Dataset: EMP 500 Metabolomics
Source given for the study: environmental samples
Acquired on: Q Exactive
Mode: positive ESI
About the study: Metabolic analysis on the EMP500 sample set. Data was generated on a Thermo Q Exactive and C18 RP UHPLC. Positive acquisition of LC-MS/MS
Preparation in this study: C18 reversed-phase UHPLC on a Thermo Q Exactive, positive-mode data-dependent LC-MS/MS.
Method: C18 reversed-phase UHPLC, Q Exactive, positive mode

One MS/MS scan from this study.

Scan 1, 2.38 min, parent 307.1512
307.1511 100 C15H24NaO5+ (precursor)
183.1381 16 C11H19O2+
243.1586 10 C13H23O4+
87.0442 10 C4H7O2+
71.0494 5 C4H7O+
73.0651 5 C4H9O+
99.0441 5 C5H7O2+
165.1277 4 C11H17O+
99.0805 4 C6H11O+
93.0699 4 C7H9+
123.0803 3 C8H11O+
107.0492 3 C7H7O+
109.0649 3 C7H9O+
95.0493 3 C6H7O+
Annotation?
Likely formula C15H24O5 ([M+Na]+, ion C15H24NaO5+). Confidence 0.79.
